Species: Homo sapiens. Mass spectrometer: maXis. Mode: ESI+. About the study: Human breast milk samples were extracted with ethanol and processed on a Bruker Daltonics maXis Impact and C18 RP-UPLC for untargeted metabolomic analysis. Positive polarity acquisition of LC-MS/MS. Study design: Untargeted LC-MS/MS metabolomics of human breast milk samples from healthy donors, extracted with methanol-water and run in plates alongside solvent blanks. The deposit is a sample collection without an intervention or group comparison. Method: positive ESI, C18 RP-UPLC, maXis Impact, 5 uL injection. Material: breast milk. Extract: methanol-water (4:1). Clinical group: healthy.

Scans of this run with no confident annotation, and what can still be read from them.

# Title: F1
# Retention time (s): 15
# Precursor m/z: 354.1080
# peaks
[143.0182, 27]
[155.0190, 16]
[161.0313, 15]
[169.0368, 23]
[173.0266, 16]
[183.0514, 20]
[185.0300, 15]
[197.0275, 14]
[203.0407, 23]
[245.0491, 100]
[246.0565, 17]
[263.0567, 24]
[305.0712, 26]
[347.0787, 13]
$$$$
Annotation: Tentative formulas, best first: C16H18F2N3O2S+, score 0.86. The first would be C16H17F2N3O2S as [M+H]+.

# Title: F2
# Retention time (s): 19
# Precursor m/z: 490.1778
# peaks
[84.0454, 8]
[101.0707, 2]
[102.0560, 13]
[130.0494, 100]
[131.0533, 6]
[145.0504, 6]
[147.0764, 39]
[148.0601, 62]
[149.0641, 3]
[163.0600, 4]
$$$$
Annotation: Likely magnesium adduct ion: MgC17H30N4O11+. Estimated probability 0.56.

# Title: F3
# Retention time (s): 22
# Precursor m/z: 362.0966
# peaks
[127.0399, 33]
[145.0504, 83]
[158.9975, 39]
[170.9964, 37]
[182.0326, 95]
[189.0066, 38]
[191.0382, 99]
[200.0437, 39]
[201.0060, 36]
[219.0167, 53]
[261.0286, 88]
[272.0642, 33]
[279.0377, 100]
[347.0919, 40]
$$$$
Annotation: Losses from the precursor: C6H10O5 to 200.0437, C6H12O6 to 182.0326.

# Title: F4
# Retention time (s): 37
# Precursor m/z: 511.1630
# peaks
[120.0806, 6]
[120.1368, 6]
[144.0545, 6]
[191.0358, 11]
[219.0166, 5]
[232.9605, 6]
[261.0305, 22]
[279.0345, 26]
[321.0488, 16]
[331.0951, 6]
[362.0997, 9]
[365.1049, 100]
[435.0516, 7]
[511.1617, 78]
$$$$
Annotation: C18H32NaO15+; most likely C18H32O15 as [M+Na]+. No structure assigned. Class: Organooxygen compounds. Estimated probability 0.82.
Peak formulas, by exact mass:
  511.1617: precursor
  365.1049: C12H22NaO11+
  279.0345: C9H11O10+

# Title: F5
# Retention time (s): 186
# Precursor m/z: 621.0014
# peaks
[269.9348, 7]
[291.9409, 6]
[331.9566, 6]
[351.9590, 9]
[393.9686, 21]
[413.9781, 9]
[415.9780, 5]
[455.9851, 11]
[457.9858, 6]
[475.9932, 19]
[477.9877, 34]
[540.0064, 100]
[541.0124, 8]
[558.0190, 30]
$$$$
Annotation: Likely inorganic or metal-containing ion. Estimated probability 0.80.

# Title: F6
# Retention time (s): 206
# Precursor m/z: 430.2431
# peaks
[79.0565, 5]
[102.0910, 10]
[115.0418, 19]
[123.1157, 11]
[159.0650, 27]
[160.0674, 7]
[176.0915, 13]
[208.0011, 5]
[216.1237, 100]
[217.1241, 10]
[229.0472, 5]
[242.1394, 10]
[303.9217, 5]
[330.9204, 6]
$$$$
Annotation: [M+H]+ of C21H35NO8, probably COC(=O)CCC(=O)OCCN1C(C)(C)CC(OC(=O)CCC(=O)OC)CC1(C)C. Estimated probability 0.75.
Possible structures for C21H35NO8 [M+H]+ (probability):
  0.75 COC(=O)CCC(=O)OCCN1C(C)(C)CC(OC(=O)CCC(=O)OC)CC1(C)C
  0.25 not listed
Peak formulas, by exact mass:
  242.1394: C12H20NO4+
  216.1237: C10H18NO4+
  176.0915: C7H14NO4+
  159.0650: C7H11O4+
  123.1157: C9H15+
  115.0418: C8H5N+•
  102.0910: C5H12NO+

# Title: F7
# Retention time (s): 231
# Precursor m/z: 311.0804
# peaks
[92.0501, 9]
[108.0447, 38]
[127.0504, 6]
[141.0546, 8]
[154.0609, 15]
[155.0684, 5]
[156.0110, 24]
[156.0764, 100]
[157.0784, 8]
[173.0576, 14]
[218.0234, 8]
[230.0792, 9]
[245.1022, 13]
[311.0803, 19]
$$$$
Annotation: [M+H]+ of C12H14N4O4S, probably Sulfadimethoxine, COc1cc(NS(=O)(=O)c2ccc(N)cc2)nc(OC)n1. Class: Benzene and substituted derivatives. Estimated probability 0.78.
Possible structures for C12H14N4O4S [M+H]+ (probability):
  0.78 Sulfadimethoxine, COc1cc(NS(=O)(=O)c2ccc(N)cc2)nc(OC)n1
  0.09 sulphamoprine, COc1cc(OC)nc(NS(=O)(=O)c2ccc(N)cc2)n1
  0.05 Sulfadoxine, COc1ncnc(NS(=O)(=O)c2ccc(N)cc2)c1OC
  0.08 not listed
Peak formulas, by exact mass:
  311.0803: precursor
  245.1022: C12H13N4O2+ (H2O2S lost)
  218.0234: C6H8N3O4S+ (C6H7N lost)
  173.0576: C9H7N3O+•
  156.0764: C6H10N3O2+
  156.0110: C6H6NO2S+
  154.0609: C6H8N3O2+
  141.0546: C7H9O3+
  127.0504: C5H7N2O2+
  108.0447: C6H6NO+
  92.0501: C6H6N+

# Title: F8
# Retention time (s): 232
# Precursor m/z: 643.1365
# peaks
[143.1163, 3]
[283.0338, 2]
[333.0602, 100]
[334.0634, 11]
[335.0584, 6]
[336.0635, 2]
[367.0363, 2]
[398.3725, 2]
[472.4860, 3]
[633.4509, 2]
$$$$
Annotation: Tentative composition C24H28N8NaO8S2+. This scan alone may not settle the call. Estimated probability 0.78.

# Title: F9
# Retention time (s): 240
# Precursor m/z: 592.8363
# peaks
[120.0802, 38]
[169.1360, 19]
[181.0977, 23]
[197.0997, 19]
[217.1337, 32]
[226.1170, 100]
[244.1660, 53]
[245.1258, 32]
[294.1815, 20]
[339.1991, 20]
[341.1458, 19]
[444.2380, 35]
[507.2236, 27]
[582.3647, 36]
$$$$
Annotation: Fragments with one fitting formula: 120.0802 C8H10N+. Often a marker: 120.0802 (phenylalanine immonium); isomers are possible.

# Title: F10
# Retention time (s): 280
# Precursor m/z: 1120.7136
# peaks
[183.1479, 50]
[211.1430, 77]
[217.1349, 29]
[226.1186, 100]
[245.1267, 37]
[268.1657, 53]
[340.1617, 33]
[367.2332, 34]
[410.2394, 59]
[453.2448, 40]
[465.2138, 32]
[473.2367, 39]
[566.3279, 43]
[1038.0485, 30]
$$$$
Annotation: No confident match or formula.

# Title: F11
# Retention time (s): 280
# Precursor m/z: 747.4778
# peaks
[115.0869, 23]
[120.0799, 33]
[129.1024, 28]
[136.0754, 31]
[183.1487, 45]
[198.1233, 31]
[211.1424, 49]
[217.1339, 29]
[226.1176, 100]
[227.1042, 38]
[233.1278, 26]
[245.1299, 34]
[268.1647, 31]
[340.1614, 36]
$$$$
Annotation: Fragments with one fitting formula: 129.1024 C6H13N2O+, 120.0799 C8H10N+, 115.0869 C5H11N2O+. Often a marker: 120.0799 (phenylalanine immonium); isomers are possible.

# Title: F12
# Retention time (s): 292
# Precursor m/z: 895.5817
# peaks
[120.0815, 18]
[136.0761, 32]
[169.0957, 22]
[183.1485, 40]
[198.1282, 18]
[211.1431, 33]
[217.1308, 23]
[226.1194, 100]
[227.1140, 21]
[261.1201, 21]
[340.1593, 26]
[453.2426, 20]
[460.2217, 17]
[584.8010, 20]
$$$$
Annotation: Fragments with one fitting formula: 136.0761 C8H10NO+, 120.0815 C8H10N+. Often a marker: 136.0761 (tyrosine immonium), 120.0815 (phenylalanine immonium); isomers are possible.

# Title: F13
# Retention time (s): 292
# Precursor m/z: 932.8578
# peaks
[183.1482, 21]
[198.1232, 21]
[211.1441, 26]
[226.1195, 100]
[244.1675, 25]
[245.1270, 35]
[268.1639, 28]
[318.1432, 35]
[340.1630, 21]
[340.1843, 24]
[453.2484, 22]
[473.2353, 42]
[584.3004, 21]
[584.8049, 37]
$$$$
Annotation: Tentative composition C59H114NO6+. This scan alone may not settle the call.

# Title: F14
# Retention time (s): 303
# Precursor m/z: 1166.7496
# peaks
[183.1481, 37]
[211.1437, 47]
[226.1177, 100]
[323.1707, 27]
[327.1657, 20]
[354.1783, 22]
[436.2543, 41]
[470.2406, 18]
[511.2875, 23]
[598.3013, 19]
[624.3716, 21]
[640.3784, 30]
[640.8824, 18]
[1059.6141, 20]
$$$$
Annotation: Unknown.

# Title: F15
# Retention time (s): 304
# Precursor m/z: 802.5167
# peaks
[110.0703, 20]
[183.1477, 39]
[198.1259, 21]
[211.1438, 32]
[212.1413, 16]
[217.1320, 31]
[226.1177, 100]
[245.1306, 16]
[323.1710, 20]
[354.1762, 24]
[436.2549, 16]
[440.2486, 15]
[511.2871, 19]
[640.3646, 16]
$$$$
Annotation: No confident match or formula.

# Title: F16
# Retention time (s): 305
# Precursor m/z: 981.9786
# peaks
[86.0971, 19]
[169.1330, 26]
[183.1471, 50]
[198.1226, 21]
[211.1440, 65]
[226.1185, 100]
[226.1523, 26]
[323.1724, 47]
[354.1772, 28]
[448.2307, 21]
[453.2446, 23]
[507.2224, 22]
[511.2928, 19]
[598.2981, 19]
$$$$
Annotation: Fragments with one fitting formula: 86.0971 C5H12N+. Often a marker: 86.0971 (leucine or isoleucine immonium); isomers are possible.

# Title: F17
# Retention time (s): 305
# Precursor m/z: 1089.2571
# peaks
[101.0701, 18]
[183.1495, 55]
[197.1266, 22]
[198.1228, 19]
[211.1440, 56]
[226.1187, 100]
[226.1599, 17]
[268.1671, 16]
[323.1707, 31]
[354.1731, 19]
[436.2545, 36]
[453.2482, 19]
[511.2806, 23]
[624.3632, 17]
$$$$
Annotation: Fragments with one fitting formula: 101.0701 C4H9N2O+.

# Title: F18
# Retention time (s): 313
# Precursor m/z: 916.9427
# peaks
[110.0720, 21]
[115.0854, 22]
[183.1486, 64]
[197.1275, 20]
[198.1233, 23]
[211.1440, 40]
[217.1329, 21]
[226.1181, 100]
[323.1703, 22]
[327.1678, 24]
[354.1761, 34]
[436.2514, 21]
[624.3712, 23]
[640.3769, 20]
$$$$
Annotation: Unassigned.

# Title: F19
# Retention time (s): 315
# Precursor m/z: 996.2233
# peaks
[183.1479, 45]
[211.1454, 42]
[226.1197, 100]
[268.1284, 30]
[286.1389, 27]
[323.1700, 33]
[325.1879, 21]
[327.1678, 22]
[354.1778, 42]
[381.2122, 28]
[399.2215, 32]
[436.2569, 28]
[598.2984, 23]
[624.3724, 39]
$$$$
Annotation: Unassigned.

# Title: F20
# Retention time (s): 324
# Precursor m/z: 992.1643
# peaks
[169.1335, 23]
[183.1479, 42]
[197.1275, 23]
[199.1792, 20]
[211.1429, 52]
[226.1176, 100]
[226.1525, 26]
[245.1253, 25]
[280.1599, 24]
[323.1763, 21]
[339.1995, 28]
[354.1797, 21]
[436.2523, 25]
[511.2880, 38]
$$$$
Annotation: Fragments with one fitting formula: 169.1335 C9H17N2O+.

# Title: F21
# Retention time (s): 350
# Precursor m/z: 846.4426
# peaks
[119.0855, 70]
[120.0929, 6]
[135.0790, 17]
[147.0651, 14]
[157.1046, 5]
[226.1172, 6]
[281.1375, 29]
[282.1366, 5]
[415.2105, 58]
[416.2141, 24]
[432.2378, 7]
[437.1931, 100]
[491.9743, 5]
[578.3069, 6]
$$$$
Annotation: Tentative composition C48H64NO12+. This ion alone may not settle the call. Estimated probability 0.77.
Peak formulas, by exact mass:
  437.1931: C26H29O6+
  432.2378: C24H34NO6+
  415.2105: C24H31O6+
  281.1375: C15H21O5+
  147.0651: C6H11O4+
  119.0855: C9H11+

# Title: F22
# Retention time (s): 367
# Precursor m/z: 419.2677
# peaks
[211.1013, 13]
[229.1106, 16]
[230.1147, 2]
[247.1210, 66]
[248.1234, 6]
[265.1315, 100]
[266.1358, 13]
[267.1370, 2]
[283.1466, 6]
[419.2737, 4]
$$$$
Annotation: Tentative formulas, best first: C19H39N4O4S+, score 0.10.

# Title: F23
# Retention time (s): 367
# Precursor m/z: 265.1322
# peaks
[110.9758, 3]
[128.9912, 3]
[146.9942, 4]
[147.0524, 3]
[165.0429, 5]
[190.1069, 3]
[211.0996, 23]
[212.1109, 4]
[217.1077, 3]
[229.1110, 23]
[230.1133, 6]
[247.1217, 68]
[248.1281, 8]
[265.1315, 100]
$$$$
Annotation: Losses from the precursor: H2O to 247.1217, 2 H2O to 229.1110, 3 H2O to 211.0996.

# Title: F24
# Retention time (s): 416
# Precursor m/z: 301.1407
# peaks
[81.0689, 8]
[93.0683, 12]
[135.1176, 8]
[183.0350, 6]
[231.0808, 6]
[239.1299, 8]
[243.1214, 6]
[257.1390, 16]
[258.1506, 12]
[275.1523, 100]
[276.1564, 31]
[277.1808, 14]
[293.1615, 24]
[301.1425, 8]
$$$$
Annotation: Ion formula C16H22NaO4+; adduct and structure open. This ion alone may not settle the call. Some main peaks are unassigned, so the spectrum may be mixed.

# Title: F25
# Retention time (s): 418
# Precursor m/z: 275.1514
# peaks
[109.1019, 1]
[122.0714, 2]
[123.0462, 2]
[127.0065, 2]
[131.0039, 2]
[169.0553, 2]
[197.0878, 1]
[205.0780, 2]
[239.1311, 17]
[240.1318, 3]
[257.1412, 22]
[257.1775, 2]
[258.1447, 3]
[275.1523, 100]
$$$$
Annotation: Losses from the precursor: H2O to 257.1412, 2 H2O to 239.1311. Fragments with one fitting formula: 109.1019 C8H13+.

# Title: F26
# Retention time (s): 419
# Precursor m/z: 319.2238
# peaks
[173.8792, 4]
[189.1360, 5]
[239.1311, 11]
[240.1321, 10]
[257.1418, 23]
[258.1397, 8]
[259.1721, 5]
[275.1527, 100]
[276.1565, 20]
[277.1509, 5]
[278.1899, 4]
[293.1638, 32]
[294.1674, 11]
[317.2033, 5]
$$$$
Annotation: Tentative composition C18H32NaO3+. This ion alone may not settle the call. Some main peaks are unassigned, so the spectrum may be mixed.

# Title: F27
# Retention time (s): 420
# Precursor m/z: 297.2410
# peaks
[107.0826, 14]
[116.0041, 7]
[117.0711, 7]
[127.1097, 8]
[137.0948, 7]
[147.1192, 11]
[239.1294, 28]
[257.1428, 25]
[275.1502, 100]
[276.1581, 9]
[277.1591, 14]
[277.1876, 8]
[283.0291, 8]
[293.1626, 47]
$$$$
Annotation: Tentative composition C18H33O3+. This scan alone may not settle the call. Some main peaks are unassigned, so the spectrum may be mixed.

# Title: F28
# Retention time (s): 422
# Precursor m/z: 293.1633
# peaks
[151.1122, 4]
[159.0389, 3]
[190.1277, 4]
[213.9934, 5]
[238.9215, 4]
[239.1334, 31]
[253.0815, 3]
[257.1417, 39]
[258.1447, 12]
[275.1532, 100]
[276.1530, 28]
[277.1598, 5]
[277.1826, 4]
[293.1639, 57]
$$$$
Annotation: Losses from the precursor: H2O to 275.1532, 2 H2O to 257.1417.

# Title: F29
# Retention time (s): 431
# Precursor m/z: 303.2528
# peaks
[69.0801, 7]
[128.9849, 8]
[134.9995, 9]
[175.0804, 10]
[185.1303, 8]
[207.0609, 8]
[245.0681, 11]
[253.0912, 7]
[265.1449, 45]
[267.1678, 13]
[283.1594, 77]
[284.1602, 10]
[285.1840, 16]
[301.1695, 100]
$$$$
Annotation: Ion formula C17H35O4+; adduct and structure open. This scan alone may not settle the call. Some main peaks are unassigned, so the spectrum may be mixed.
